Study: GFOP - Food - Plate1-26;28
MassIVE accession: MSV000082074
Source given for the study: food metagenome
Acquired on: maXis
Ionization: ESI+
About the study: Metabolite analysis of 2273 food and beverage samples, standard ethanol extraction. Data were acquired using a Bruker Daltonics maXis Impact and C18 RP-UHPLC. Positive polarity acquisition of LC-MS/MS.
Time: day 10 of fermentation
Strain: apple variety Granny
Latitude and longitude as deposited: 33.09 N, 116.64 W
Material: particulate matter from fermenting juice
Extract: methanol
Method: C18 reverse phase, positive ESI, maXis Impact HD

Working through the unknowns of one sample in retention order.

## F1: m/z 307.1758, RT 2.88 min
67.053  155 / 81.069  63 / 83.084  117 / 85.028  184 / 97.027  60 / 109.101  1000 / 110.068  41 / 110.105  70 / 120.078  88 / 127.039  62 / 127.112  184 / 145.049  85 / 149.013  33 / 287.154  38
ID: Composition C14H27O7+; not identified further. This scan alone may not settle the call.
Peak assignments: 85.028 C4H5O2+; 109.101 C8H13+ (C6H14O7 lost); 127.039 C6H7O3+ (C8H20O4 lost); 127.112 C8H15O+ (C6H12O6 lost); 145.049 C6H9O4+ (C8H18O3 lost)

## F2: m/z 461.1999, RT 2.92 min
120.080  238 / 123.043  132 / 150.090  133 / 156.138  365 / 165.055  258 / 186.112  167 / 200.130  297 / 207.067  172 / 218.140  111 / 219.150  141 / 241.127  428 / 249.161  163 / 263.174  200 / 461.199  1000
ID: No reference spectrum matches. No confident formula. Low-mass fragments fit 156.138 C9H18NO+, 120.080 C8H10N+.

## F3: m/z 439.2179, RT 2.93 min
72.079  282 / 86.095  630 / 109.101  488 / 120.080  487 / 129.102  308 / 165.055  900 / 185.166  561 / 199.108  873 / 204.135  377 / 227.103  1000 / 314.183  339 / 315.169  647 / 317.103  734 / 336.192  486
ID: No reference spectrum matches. No confident formula. Low-mass fragments fit 129.102 C6H13N2O+, 109.101 C8H13+.

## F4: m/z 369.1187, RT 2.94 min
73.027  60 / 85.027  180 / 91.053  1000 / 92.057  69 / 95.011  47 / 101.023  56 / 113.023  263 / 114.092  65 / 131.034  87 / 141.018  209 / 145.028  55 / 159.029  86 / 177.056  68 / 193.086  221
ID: Composition C17H21O9+; not identified further. Class: Organooxygen compounds. This scan alone may not settle the call.
Peak assignments: 85.027 C4H5O2+; 91.053 C7H7+; 101.023 C4H5O3+; 113.023 C5H5O3+; 131.034 C5H7O4+; 141.018 C6H5O4+; 145.028 C9H5O2+; 159.029 C6H7O5+; 193.086 C11H13O3+ (C6H8O6 lost)

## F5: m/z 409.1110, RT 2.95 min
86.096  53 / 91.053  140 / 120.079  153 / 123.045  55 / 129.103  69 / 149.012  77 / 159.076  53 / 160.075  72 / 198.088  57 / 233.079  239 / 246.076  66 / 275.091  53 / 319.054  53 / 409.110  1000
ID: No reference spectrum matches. No confident formula. Low-mass fragments fit 159.076 C6H11N2O3+, 129.103 C6H13N2O+, 86.096 C5H12N+.

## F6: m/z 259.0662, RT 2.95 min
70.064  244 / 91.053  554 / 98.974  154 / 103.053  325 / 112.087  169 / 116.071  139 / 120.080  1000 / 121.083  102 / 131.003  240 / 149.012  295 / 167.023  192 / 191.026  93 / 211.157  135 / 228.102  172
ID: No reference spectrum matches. No confident formula.

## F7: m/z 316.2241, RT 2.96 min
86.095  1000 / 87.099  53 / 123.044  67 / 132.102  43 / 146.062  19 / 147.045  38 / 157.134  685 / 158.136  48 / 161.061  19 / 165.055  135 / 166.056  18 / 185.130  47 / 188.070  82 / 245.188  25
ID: C15H30N3O4+; most likely C15H29N3O4 as [M+H]+. No structure assigned. This scan alone may not settle the call.
Peak assignments: 86.095 C5H12N+; 123.044 C7H7O2+ (C8H23N3O2 lost); 132.102 C6H14NO2+ (C9H16N2O2 lost); 157.134 C8H17N2O+ (C7H13NO3 lost); 165.055 C9H9O3+ (C6H21N3O lost)

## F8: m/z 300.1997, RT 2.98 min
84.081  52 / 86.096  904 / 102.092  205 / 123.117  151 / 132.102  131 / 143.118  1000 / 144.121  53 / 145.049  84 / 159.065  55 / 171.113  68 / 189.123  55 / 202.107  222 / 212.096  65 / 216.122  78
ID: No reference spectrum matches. No confident formula. Low-mass fragments fit 143.118 C7H15N2O+, 132.102 C6H14NO2+, 123.117 C9H15+, 102.092 C5H12NO+, 84.081 C5H10N+.

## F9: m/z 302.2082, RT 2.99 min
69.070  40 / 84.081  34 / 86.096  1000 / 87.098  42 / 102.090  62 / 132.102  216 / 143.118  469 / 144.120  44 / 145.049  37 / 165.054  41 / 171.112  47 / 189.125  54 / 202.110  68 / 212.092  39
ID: C14H28N3O4+; most likely C14H27N3O4 as [M+H]+. No structure assigned. This scan alone may not settle the call.
Peak assignments: 86.096 C5H12N+; 132.102 C6H14NO2+ (C8H14N2O2 lost); 143.118 C7H15N2O+ (C7H13NO3 lost); 165.054 C9H9O3+ (C5H19N3O lost); 171.112 C8H15N2O2+ (C6H13NO2 lost)

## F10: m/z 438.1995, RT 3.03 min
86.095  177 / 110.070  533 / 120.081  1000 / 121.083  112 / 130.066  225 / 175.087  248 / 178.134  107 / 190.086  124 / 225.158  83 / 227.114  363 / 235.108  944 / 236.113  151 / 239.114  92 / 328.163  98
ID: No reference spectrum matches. No confident formula. Low-mass fragments fit 130.066 C9H8N+, 120.081 C8H10N+.

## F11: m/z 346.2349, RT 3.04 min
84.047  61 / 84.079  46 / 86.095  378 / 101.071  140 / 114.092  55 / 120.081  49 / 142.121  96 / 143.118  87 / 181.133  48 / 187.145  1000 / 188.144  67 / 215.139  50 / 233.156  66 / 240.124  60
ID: [M+H]+ of C16H31N3O5; a weak lead is Thr-Leu-Ile, CCC(C)C(NC(=O)C(CC(C)C)NC(=O)C(N)C(C)O)C(=O)O or something close to it. Class: Polypeptides.
Peak assignments: 101.071 C4H9N2O+; 120.081 C8H10N+; 143.118 C7H15N2O+; 181.133 C10H17N2O+ (C6H15NO4 lost); 187.145 C9H19N2O2+ (C7H13NO3 lost); 188.144 C13H18N+ (C3H14N2O5 lost); 215.139 C10H19N2O3+ (C6H13NO2 lost)
Candidates for C16H31N3O5 [M+H]+, with the chance of each: Thr-Ile-Leu, CCC(C)C(NC(=O)C(N)C(C)O)C(=O)NC(CC(C)C)C(=O)O (10%); Thr-Ile-Ile, CCC(C)C(NC(=O)C(NC(=O)C(N)C(C)O)C(C)CC)C(=O)O (8%); Thr-Leu-Ile, CCC(C)C(NC(=O)C(CC(C)C)NC(=O)C(N)C(C)O)C(=O)O (5%); Thr-Leu-Leu, CC(C)CC(NC(=O)C(CC(C)C)NC(=O)C(N)C(C)O)C(=O)O (4%); none of these (73%)

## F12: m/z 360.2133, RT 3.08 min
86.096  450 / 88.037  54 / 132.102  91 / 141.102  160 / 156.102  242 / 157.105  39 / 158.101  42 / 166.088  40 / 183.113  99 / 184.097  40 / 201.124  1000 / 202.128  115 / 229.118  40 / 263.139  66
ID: Composition C16H30N3O6+; not identified further.

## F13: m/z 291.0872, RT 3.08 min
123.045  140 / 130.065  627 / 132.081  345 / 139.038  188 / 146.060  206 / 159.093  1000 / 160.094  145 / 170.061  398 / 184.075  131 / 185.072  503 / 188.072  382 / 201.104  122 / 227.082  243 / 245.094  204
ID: Reads as calcium adduct ion (CaC9H19N2O6+).

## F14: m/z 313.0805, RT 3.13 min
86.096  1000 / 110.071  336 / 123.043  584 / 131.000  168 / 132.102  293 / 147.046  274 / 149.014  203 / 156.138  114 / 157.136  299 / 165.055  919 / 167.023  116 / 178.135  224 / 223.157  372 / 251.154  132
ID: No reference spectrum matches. No confident formula. Mass differences fit C6H10O4 to 167.023. Low-mass fragments fit 132.102 C6H14NO2+, 110.071 C5H8N3+.

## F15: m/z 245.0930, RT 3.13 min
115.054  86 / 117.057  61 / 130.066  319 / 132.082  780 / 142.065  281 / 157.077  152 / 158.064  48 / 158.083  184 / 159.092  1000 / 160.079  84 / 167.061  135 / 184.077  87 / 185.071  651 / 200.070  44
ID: C13H13N2O3+; most likely C13H12N2O3 as [M+H]+. No structure assigned. Class: Indoles and derivatives.
Peak assignments: 115.054 C9H7+ (C4H6N2O3 lost); 130.066 C9H8N+ (C4H5NO3 lost); 132.082 C9H10N+ (C4H3NO3 lost); 142.065 C10H8N+ (C3H5NO3 lost); 157.077 C10H9N2+ (C3H4O3 lost); 158.083 C10H10N2+•; 159.092 C10H11N2+ (C3H2O3 lost); 167.061 C11H7N2+ (C2H6O3 lost); 185.071 C11H9N2O+ (C2H4O2 lost); 200.070 C12H10NO2+ (CH3NO lost)
Candidates for C13H12N2O3 [M+H]+, with the chance of each: O=C(O)CC(=O)NC=Cc1c[nH]c2ccccc12 (in silico) (5%); 4-(1H-indol-3-yl)-2-oxopyrrolidine-3-carboxylic acid, O=C(O)C1C(=O)NCC1c1c[nH]c2ccccc12 (5%); none of these (90%)

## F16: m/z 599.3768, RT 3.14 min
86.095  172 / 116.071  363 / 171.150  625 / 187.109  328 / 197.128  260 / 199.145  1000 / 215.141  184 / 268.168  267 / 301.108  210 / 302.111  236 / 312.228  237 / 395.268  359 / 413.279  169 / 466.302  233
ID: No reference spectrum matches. No confident formula. Low-mass fragments fit 171.150 C9H19N2O+, 116.071 C5H10NO2+.

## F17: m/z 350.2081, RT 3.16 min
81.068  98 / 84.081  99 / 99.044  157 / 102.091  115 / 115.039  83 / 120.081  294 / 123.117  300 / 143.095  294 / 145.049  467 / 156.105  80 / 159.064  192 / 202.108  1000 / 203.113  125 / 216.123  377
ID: C18H28N3O4+; most likely C18H27N3O4 as [M+H]+. No structure assigned. This scan alone may not settle the call.
Peak assignments: 84.081 C5H10N+; 99.044 C5H7O2+; 102.091 C5H12NO+; 115.039 C5H7O3+; 120.081 C8H10N+; 123.117 C9H15+; 145.049 C6H9O4+; 202.108 C9H16NO4+ (C9H12N2 lost); 216.123 C10H18NO4+ (C8H10N2 lost)

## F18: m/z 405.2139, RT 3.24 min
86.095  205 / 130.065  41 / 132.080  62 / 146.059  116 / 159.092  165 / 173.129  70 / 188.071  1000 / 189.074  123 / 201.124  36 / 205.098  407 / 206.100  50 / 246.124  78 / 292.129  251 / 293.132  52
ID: [M+H]+ of C20H28N4O5; a weak lead is CCC(C)C(N)C(=O)NC(CO)C(=O)NC(Cc1c[nH]c2ccccc12)C(=O)O or something close to it. Class: Polypeptides.
Peak assignments: 86.095 C5H12N+; 130.065 C9H8N+; 146.059 C9H8NO+; 159.092 C10H11N2+; 173.129 C8H17N2O2+; 188.071 C11H10NO2+; 205.098 C11H13N2O2+; 246.124 C13H16N3O2+ (C7H13NO3 lost); 292.129 C14H18N3O4+ (C6H11NO lost)
Candidates for C20H28N4O5 [M+H]+, with the chance of each: CCC(C)C(N)C(=O)NC(CO)C(=O)NC(Cc1c[nH]c2ccccc12)C(=O)O (7%); CC(C)CC(N)C(=O)NC(CO)C(=O)NC(Cc1c[nH]c2ccccc12)C(=O)O (5%); none of these (88%)

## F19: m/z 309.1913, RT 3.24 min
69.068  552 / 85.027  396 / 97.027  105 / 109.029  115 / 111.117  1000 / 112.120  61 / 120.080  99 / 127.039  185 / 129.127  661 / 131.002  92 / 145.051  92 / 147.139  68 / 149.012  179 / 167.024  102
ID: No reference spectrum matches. No confident formula. Mass differences fit C6H12O6 to 129.127. Low-mass fragments fit 129.127 C8H17O+, 111.117 C8H15+.

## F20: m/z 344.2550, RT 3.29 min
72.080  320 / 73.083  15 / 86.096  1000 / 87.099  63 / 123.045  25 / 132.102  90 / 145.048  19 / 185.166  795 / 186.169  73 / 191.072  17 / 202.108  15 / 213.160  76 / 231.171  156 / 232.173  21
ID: [M+H]+ of C17H33N3O4; a weak lead is Val-Leu-Ile, CCC(C)C(NC(=O)C(CC(C)C)NC(=O)C(N)C(C)C)C(=O)O or something close to it. Class: Polypeptides.
Peak assignments: 72.080 C4H10N+; 86.096 C5H12N+; 132.102 C6H14NO2+; 185.166 C10H21N2O+ (C7H13NO3 lost); 213.160 C11H21N2O2+ (C6H13NO2 lost); 231.171 C11H23N2O3+ (C6H11NO lost)
Candidates for C17H33N3O4 [M+H]+, with the chance of each: Val-Ile-Ile, CCC(C)C(NC(=O)C(NC(=O)C(N)C(C)C)C(C)CC)C(=O)O (6%); Val-Ile-Leu, CCC(C)C(NC(=O)C(N)C(C)C)C(=O)NC(CC(C)C)C(=O)O (4%); Val-Leu-Ile, CCC(C)C(NC(=O)C(CC(C)C)NC(=O)C(N)C(C)C)C(=O)O (3%); none of these (87%)

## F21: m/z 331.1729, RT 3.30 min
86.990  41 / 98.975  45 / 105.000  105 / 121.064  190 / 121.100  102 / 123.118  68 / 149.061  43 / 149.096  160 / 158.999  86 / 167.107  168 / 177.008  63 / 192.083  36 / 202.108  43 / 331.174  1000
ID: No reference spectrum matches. No confident formula. Low-mass fragments fit 149.096 C10H13O+.

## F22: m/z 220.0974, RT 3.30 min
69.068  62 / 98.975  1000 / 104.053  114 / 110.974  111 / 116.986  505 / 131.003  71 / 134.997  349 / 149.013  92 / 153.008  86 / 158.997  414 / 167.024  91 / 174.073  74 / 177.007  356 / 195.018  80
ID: Reads as calcium adduct ion (CaC6H18N3O3+).

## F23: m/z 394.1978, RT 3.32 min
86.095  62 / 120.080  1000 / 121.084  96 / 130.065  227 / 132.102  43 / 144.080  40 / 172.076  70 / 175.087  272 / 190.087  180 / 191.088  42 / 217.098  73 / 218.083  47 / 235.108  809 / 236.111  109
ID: C19H28N3O6+; most likely C19H27N3O6 as [M+H]+. No structure assigned. Class: Polypeptides.
Peak assignments: 86.095 C5H12N+; 120.080 C8H10N+; 130.065 C9H8N+; 132.102 C6H14NO2+; 172.076 C11H10NO+; 175.087 C10H11N2O+; 190.087 C11H12NO2+; 217.098 C12H13N2O2+ (C7H15NO4 lost); 235.108 C12H15N2O3+ (C7H13NO3 lost)
Candidates for C19H27N3O6 [M+H]+, with the chance of each: Asp-Phe-Leu, CC(C)CC(NC(=O)C(Cc1ccccc1)NC(=O)C(N)CC(=O)O)C(=O)O (30%); Asp-Phe-Ile, CCC(C)C(NC(=O)C(Cc1ccccc1)NC(=O)C(N)CC(=O)O)C(=O)O (18%); none of these (52%)

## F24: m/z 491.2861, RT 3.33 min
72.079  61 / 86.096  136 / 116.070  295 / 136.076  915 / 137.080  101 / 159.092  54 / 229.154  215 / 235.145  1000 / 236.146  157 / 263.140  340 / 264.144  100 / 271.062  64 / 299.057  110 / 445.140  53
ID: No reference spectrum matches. No confident formula. Low-mass fragments fit 159.092 C10H11N2+, 136.076 C8H10NO+, 116.070 C5H10NO2+, 86.096 C5H12N+.

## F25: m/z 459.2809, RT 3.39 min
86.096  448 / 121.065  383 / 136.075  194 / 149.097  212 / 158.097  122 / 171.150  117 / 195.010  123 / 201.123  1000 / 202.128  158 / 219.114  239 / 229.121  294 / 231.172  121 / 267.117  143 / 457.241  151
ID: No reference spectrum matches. No confident formula. Low-mass fragments fit 171.150 C9H19N2O+, 158.097 C11H12N+, 136.075 C8H10NO+, 121.065 C8H9O+, 86.096 C5H12N+.

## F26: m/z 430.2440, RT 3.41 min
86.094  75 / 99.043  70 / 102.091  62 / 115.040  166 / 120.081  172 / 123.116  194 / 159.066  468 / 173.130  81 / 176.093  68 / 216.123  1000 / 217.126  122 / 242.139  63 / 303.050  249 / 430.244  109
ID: [M+H]+ of C21H35NO8, probably COC(=O)CCC(=O)OCCN1C(C)(C)CC(OC(=O)CCC(=O)OC)CC1(C)C. This scan alone may not settle the call.
Peak assignments: 102.091 C5H12NO+; 120.081 C8H10N+; 123.116 C9H15+; 159.066 C7H11O4+; 216.123 C10H18NO4+; 242.139 C12H20NO4+ (C9H16O4 lost); 430.244 C21H36NO8+ precursor
Candidates for C21H35NO8 [M+H]+, with the chance of each: COC(=O)CCC(=O)OCCN1C(C)(C)CC(OC(=O)CCC(=O)OC)CC1(C)C (73%); none of these (27%)

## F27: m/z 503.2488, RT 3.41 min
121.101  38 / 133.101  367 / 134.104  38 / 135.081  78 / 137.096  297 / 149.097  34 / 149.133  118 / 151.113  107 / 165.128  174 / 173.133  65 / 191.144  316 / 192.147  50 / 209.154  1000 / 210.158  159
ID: [M+H]+ of C24H38O11; a weak lead is CC1=C(C=CC(C)OC2OC(COC3OCC(O)C(O)C3O)C(O)C(O)C2O)C(C)(C)CC(=O)C1 or something close to it. Class: Fatty Acyls.
Peak assignments: 133.101 C10H13+; 135.081 C9H11O+; 137.096 C9H13O+; 149.133 C11H17+; 165.128 C11H17O+; 173.133 C13H17+; 191.144 C13H19O+; 209.154 C13H21O2+
Candidates for C24H38O11 [M+H]+, with the chance of each: CC1=C(C=CC(C)OC2OC(COC3OCC(O)C(O)C3O)C(O)C(O)C2O)C(C)(C)CC(=O)C1 (25%); CC1=CC(=O)CC(C)(C)C1C=CC(C)OC1OC(COC2OC(CO)C(O)C2O)C(O)C(O)C1O (7%); CC1=C(C=CC(C)OC2OC(CO)C(O)C(O)C2OC2OCC(O)(CO)C2O)C(C)(C)CC(=O)C1 (5%); 3-Oxo-alpha-ionol 9-[apiosyl-(1->6)-glucoside], CC1=CC(=O)CC(C)(C)C1C=CC(C)OC1OC(COC2OCC(O)(CO)C2O)C(O)C(O)C1O (3%); none of these (60%)

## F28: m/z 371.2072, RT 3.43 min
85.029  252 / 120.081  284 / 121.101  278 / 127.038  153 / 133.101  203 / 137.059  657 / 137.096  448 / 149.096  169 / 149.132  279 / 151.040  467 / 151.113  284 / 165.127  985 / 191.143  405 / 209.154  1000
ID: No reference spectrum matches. No confident formula. Mass differences fit C6H10O5 to 209.154, C6H12O6 to 191.143. Low-mass fragments fit 165.127 C11H17O+, 149.132 C11H17+, 149.096 C10H13O+, 133.101 C10H13+, 121.101 C9H13+, 120.081 C8H10N+, 85.029 C4H5O2+.

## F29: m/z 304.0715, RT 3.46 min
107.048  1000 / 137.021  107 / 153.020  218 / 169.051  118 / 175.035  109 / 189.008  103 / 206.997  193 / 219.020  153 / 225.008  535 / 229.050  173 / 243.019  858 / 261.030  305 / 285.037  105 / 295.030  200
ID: Reads as calcium adduct ion (CaC10H18NO7+).
